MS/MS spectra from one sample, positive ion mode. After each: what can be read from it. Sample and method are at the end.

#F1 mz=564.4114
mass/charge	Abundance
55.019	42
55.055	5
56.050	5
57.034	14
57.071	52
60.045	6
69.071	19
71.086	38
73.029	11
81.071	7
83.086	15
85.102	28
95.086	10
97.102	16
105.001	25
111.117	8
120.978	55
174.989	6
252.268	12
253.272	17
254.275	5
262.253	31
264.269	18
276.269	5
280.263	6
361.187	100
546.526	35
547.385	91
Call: Fragments with one fitting formula: 111.117 C8H15+, 97.102 C7H13+, 95.086 C7H11+, 85.102 C6H13+, 83.086 C6H11+, 81.071 C6H9+, 73.029 C3H5O2+, 71.086 C5H11+, 69.071 C5H9+, 60.045 C2H6NO+, 57.034 C3H5O+, 55.055 C4H7+. Formula: undetermined. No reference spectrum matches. Elutes at 1146 s.

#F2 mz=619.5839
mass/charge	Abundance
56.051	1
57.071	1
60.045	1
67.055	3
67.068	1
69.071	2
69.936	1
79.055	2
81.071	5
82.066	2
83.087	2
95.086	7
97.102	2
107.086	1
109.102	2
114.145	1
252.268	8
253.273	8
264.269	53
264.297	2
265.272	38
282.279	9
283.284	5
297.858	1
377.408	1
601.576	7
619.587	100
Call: Tentatively the lipid Cer 40:3;O2 (C40H75NO3, [M+H]+). What was isolated is the M+1 isotope of that ion. Elutes at 1143 s.

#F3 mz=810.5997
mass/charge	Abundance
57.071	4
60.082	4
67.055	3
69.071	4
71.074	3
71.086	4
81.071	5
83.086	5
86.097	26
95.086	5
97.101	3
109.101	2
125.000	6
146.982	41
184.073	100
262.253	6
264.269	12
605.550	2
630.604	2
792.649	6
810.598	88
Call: Tentative composition C44H86NNaO8P+. This scan alone may not settle the call. Elutes at 1136 s.
Assigned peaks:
- 81.071 C6H9+
- 83.086 C6H11+
- 86.097 C5H12N+
- 95.086 C7H11+
- 146.982 C2H5NaO4P+
- 262.253 C18H32N+
- 264.269 C18H34N+
- 810.598 precursor

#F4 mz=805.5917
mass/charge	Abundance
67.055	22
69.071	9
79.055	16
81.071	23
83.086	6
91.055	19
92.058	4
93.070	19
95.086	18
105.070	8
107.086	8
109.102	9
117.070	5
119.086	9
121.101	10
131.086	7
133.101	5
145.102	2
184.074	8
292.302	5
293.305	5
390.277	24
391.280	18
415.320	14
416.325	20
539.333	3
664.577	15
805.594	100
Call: Tentative composition C47H83NO7P+. What was isolated is the M+1 isotope of that ion. Elutes at 1143 s.

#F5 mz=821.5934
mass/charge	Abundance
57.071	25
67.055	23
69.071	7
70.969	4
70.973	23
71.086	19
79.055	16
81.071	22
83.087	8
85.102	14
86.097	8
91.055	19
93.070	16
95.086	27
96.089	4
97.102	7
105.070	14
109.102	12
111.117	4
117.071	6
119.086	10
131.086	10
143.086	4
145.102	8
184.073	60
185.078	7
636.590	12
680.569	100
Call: Fragments with one fitting formula: 145.102 C11H13+, 131.086 C10H11+, 119.086 C9H11+, 117.071 C9H9+, 109.102 C8H13+, 105.070 C8H9+, 97.102 C7H13+, 95.086 C7H11+, 93.070 C7H9+, 91.055 C7H7+, 86.097 C5H12N+, 85.102 C6H13+, 81.071 C6H9+, 79.055 C6H7+, 71.086 C5H11+, 67.055 C5H7+, 57.071 C4H9+. Formula: undetermined. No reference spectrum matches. Elutes at 1142 s.

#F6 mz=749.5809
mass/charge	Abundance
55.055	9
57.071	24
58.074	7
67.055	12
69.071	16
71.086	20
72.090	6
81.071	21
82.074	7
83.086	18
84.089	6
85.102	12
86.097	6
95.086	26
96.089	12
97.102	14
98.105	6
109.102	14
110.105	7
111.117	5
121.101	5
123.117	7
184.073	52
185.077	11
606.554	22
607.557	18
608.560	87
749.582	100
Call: Tentative composition C40H82N2O8P+. Elutes at 1146 s.
Assigned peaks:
- 55.055 C4H7+
- 57.071 C4H9+
- 67.055 C5H7+
- 69.071 C5H9+
- 71.086 C5H11+
- 81.071 C6H9+
- 83.086 C6H11+
- 85.102 C6H13+
- 86.097 C5H12N+
- 95.086 C7H11+
- 97.102 C7H13+
- 109.102 C8H13+
- 111.117 C8H15+
- 121.101 C9H13+
- 123.117 C9H15+
- 607.557 C34H76N2O4P+ (C6H6O4 lost)
- 749.582 precursor

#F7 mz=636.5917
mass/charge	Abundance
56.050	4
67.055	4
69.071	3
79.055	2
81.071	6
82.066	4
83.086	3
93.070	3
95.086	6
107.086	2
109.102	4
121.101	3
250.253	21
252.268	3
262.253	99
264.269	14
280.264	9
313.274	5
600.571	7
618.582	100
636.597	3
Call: Probably Cer 40:2;O3, C40H77NO4, as [M+H]+. Elutes at 1149 s.
Assigned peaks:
- 56.050 C3H6N+
- 67.055 C5H7+
- 81.071 C6H9+
- 95.086 C7H11+
- 109.102 C8H13+
- 250.253 C17H32N+
- 262.253 C18H32N+
- 264.269 C18H34N+
- 280.264 C18H34NO+
- 313.274 C19H37O3+
- 600.571 C40H74NO2+ (2 H2O lost)
- 618.582 C40H76NO3+ (H2O lost)
- 636.597 precursor

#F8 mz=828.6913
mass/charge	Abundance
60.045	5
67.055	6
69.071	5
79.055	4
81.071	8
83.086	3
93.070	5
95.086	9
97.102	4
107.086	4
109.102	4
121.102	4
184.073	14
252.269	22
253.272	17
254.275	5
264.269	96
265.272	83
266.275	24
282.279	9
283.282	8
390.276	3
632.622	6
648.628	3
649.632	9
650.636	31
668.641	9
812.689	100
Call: Composition C48H94NO9+; not identified further. Much of the strong signal is not assigned to this ion. Elutes at 1144 s.

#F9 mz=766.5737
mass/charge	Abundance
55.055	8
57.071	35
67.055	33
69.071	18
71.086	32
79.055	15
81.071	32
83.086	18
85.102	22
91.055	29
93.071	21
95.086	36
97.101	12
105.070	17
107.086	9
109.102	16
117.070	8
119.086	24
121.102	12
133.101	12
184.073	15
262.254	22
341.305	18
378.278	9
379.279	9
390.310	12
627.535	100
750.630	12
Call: Tentative composition C44H81NO7P+. This scan alone may not settle the call. Elutes at 1144 s.
Assigned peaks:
- 55.055 C4H7+
- 57.071 C4H9+
- 67.055 C5H7+
- 69.071 C5H9+
- 71.086 C5H11+
- 79.055 C6H7+
- 81.071 C6H9+
- 83.086 C6H11+
- 85.102 C6H13+
- 91.055 C7H7+
- 93.071 C7H9+
- 95.086 C7H11+
- 97.101 C7H13+
- 105.070 C8H9+
- 107.086 C8H11+
- 109.102 C8H13+
- 117.070 C9H9+
- 119.086 C9H11+
- 121.102 C9H13+
- 133.101 C10H13+
- 262.254 C18H32N+
- 378.278 C19H41NO4P+
- 627.535 C41H71O4+ (C3H10NO3P lost)

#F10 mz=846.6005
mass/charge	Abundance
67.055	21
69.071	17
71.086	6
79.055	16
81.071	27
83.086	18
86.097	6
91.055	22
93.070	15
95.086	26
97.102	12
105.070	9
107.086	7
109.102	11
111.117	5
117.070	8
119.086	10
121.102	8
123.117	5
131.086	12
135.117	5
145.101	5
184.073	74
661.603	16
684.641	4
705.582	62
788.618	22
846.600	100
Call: Tentative composition C49H85NO8P+. Likely class: Glycerophospholipids. Elutes at 1144 s.
Assigned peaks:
- 67.055 C5H7+
- 69.071 C5H9+
- 71.086 C5H11+
- 79.055 C6H7+
- 81.071 C6H9+
- 83.086 C6H11+
- 86.097 C5H12N+
- 91.055 C7H7+
- 93.070 C7H9+
- 95.086 C7H11+
- 97.102 C7H13+
- 105.070 C8H9+
- 107.086 C8H11+
- 109.102 C8H13+
- 111.117 C8H15+
- 117.070 C9H9+
- 119.086 C9H11+
- 121.102 C9H13+
- 123.117 C9H15+
- 131.086 C10H11+
- 135.117 C10H15+
- 145.101 C11H13+
- 846.600 precursor

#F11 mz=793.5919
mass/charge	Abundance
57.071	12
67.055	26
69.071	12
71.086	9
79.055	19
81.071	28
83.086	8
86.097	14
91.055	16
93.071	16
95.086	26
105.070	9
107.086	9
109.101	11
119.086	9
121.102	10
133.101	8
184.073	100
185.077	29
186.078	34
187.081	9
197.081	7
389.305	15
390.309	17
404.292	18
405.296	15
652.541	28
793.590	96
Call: Fragments with one fitting formula: 133.101 C10H13+, 121.102 C9H13+, 119.086 C9H11+, 109.101 C8H13+, 107.086 C8H11+, 105.070 C8H9+, 95.086 C7H11+, 93.071 C7H9+, 91.055 C7H7+, 86.097 C5H12N+, 83.086 C6H11+, 81.071 C6H9+, 79.055 C6H7+, 71.086 C5H11+, 69.071 C5H9+, 67.055 C5H7+. Formula: undetermined. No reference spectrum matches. Elutes at 1147 s.

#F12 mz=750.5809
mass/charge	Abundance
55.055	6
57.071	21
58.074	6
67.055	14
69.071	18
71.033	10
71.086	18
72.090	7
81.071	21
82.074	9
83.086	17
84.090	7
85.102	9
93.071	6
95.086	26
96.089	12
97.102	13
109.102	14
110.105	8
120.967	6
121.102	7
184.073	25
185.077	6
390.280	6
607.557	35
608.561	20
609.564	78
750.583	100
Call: Neutral losses: C2H8NO4P to 609.564. Fragments with one fitting formula: 121.102 C9H13+, 109.102 C8H13+, 97.102 C7H13+, 95.086 C7H11+, 93.071 C7H9+, 85.102 C6H13+, 83.086 C6H11+, 81.071 C6H9+, 71.086 C5H11+, 69.071 C5H9+, 67.055 C5H7+. Tentative formulas, best first: C44H81NO6P+ (score 0.19, explains 76%). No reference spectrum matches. Elutes at 1148 s.

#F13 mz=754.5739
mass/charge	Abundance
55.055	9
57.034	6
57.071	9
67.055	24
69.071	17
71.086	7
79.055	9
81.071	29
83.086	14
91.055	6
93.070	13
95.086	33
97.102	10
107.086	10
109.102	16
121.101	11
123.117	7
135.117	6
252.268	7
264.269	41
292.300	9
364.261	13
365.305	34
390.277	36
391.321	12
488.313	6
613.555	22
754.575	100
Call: Tentative composition C43H81NO7P+. Likely class: Glycerophospholipids. Elutes at 1150 s.
Assigned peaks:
- 55.055 C4H7+
- 57.034 C3H5O+
- 57.071 C4H9+
- 67.055 C5H7+
- 69.071 C5H9+
- 71.086 C5H11+
- 79.055 C6H7+
- 81.071 C6H9+
- 83.086 C6H11+
- 91.055 C7H7+
- 93.070 C7H9+
- 95.086 C7H11+
- 97.102 C7H13+
- 107.086 C8H11+
- 109.102 C8H13+
- 121.101 C9H13+
- 123.117 C9H15+
- 135.117 C10H15+
- 264.269 C18H34N+
- 364.261 C22H36O4+•
- 390.277 C24H38O4+•
- 391.321 C25H43O3+
- 754.575 precursor

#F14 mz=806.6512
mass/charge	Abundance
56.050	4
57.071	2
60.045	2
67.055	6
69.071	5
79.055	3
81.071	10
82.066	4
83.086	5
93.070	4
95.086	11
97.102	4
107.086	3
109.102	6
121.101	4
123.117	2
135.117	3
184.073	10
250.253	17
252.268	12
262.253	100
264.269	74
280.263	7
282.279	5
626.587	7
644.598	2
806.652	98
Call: Tentatively the lipid HexCer 42:4;O2 (C48H87NO8, [M+H]+). Elutes at 1145 s.
Assigned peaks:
- 56.050 C3H6N+
- 67.055 C5H7+
- 69.071 C5H9+
- 81.071 C6H9+
- 82.066 C5H8N+
- 83.086 C6H11+
- 93.070 C7H9+
- 95.086 C7H11+
- 97.102 C7H13+
- 109.102 C8H13+
- 121.101 C9H13+
- 262.253 C18H32N+
- 264.269 C18H34N+
- 806.652 precursor

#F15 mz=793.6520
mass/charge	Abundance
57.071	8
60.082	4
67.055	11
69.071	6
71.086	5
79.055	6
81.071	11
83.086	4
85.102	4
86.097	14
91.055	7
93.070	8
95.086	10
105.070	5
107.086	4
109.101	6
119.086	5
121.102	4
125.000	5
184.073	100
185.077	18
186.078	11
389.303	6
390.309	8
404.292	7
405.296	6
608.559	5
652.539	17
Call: Fragments with one fitting formula: 119.086 C9H11+, 109.101 C8H13+, 105.070 C8H9+, 95.086 C7H11+, 93.070 C7H9+, 91.055 C7H7+, 86.097 C5H12N+, 81.071 C6H9+, 79.055 C6H7+, 71.086 C5H11+, 69.071 C5H9+, 67.055 C5H7+, 57.071 C4H9+. Formula: undetermined. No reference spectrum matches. Elutes at 1149 s.

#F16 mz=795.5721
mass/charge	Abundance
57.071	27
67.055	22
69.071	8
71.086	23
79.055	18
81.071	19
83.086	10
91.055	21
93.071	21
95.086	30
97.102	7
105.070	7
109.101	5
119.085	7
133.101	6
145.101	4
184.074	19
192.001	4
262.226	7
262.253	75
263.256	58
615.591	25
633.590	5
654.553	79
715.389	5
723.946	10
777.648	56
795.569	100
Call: Tentative composition C45H81NO8P+. What was isolated is the M+1 isotope of that ion. Elutes at 1138 s.

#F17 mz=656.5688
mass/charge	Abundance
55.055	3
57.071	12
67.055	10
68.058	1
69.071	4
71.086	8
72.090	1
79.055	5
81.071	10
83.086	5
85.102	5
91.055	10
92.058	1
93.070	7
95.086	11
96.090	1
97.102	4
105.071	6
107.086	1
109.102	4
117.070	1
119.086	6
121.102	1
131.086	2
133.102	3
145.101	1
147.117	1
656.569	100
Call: Fragments with one fitting formula: 147.117 C11H15+, 145.101 C11H13+, 133.102 C10H13+, 131.086 C10H11+, 121.102 C9H13+, 119.086 C9H11+, 117.070 C9H9+, 109.102 C8H13+, 107.086 C8H11+, 105.071 C8H9+, 97.102 C7H13+, 95.086 C7H11+, 93.070 C7H9+, 91.055 C7H7+, 85.102 C6H13+, 83.086 C6H11+, 81.071 C6H9+, 79.055 C6H7+, 71.086 C5H11+, 69.071 C5H9+, 67.055 C5H7+, 57.071 C4H9+. Formula: undetermined. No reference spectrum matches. Elutes at 1144 s.

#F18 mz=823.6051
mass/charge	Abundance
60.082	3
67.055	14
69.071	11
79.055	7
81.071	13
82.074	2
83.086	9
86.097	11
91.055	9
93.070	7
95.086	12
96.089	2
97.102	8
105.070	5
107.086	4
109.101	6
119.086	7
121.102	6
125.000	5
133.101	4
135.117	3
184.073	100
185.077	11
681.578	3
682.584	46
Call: Fragments with one fitting formula: 121.102 C9H13+, 119.086 C9H11+, 109.101 C8H13+, 105.070 C8H9+, 97.102 C7H13+, 95.086 C7H11+, 93.070 C7H9+, 91.055 C7H7+, 86.097 C5H12N+, 83.086 C6H11+, 81.071 C6H9+, 79.055 C6H7+, 69.071 C5H9+, 67.055 C5H7+. Formula: undetermined. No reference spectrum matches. Elutes at 1142 s.

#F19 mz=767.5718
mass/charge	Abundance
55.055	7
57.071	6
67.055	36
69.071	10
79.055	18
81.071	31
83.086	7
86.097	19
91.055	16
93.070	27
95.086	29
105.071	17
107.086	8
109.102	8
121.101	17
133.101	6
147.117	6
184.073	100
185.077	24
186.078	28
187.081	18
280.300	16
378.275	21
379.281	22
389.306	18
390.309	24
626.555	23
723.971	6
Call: Neutral losses: C2H8NO4P to 626.555. Fragments with one fitting formula: 147.117 C11H15+, 121.101 C9H13+, 109.102 C8H13+, 107.086 C8H11+, 105.071 C8H9+, 95.086 C7H11+, 93.070 C7H9+, 91.055 C7H7+, 86.097 C5H12N+, 83.086 C6H11+, 81.071 C6H9+, 79.055 C6H7+, 69.071 C5H9+, 67.055 C5H7+, 57.071 C4H9+. Formula: undetermined. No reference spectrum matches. Elutes at 1141 s.

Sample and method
Source: Mus musculus
Instrument: Q Exactive
Preparation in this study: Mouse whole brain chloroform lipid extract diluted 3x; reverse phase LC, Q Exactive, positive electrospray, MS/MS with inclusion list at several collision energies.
Material: whole brain
Method: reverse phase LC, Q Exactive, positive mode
Extract: chloroform lipid extract, 3x diluted
Genotype: wild type
Title: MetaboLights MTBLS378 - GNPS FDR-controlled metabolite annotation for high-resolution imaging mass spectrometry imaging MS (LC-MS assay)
